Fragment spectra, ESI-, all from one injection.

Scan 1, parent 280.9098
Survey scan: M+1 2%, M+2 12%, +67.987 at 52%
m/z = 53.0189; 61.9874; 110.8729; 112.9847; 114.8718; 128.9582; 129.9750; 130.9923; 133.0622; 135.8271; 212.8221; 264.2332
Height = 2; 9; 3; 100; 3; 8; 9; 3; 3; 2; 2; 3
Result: Likely inorganic or metal-containing ion. RT = 2948 s Collision energy 30.

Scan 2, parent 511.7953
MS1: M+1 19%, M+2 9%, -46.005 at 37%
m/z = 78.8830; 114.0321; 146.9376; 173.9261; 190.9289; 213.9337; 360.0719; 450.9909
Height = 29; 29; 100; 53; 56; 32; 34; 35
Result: Likely inorganic or metal-containing ion. RT = 2936 s Collision energy 30.

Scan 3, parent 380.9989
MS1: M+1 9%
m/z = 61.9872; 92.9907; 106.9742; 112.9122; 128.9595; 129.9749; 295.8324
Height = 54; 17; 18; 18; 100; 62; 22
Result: Likely inorganic or metal-containing ion. RT = 2951 s Collision energy 30.

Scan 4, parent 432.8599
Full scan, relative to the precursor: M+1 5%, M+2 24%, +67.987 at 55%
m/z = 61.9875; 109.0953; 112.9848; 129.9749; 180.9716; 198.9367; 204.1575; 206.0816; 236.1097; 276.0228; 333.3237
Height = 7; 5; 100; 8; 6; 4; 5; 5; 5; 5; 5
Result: Likely inorganic or metal-containing ion. RT = 2936 s Collision energy 30.

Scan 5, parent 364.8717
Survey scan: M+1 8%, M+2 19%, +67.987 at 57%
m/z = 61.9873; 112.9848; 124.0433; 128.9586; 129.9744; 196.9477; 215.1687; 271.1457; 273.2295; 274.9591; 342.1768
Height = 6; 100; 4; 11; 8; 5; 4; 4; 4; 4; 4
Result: Likely inorganic or metal-containing ion. RT = 2948 s Collision energy 30.

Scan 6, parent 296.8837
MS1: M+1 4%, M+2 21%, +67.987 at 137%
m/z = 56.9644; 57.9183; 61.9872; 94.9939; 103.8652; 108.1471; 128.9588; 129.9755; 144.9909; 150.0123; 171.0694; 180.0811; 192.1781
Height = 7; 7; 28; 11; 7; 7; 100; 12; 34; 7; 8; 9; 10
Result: Likely inorganic or metal-containing ion. RT = 2914 s Collision energy 30.

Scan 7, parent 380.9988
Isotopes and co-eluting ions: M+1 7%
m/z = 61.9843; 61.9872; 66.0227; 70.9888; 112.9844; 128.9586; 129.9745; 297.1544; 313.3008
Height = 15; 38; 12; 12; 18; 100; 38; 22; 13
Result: Likely inorganic or metal-containing ion. RT = 2896 s Collision energy 30.

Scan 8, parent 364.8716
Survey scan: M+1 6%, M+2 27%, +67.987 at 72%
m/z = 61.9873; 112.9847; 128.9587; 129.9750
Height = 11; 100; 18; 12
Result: Likely inorganic or metal-containing ion. RT = 2896 s Collision energy 30.

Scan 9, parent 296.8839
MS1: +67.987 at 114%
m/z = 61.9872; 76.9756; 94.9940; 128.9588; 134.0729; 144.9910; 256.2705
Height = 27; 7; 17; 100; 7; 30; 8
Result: Likely inorganic or metal-containing ion. RT = 2936 s Collision energy 30.

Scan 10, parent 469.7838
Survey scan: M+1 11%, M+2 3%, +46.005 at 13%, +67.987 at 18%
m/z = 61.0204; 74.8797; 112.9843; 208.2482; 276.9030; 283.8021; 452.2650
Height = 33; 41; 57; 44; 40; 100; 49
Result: Likely inorganic or metal-containing ion. RT = 2915 s Collision energy 30.

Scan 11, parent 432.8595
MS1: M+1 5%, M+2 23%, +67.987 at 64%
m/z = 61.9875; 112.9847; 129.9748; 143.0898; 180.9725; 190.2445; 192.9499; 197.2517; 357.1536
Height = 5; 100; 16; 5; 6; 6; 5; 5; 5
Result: Likely inorganic or metal-containing ion. RT = 2904 s Collision energy 30.

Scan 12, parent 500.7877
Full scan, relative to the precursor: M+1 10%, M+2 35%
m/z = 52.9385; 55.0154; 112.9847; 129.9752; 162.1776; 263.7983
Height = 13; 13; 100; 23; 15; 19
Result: Likely inorganic or metal-containing ion. RT = 2951 s Collision energy 30.

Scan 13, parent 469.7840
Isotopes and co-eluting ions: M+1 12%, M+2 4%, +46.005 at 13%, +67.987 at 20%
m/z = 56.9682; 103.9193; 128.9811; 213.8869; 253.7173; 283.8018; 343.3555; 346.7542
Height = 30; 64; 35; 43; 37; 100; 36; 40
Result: Likely inorganic or metal-containing ion. RT = 2936 s Collision energy 30.

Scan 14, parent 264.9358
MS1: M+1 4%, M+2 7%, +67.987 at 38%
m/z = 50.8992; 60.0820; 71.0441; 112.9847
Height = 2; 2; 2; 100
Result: Likely inorganic or metal-containing ion. RT = 2929 s Collision energy 30.

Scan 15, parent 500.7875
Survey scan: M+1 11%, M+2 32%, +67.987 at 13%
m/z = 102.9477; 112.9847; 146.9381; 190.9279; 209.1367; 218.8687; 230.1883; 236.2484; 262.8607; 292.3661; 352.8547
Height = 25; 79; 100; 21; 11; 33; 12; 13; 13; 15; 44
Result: Likely inorganic or metal-containing ion. RT = 2910 s Collision energy 30.

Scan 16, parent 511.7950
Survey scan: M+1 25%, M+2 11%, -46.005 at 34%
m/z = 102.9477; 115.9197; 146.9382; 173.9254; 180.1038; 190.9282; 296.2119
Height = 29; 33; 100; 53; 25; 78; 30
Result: Likely inorganic or metal-containing ion. RT = 2916 s Collision energy 30.

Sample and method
Study organism: Reticulitermes speratus
MS platform: Q Exactive
This injection: tissue: King food; organism: Reticulitermes speratus; isolate: KF_MT548
Repository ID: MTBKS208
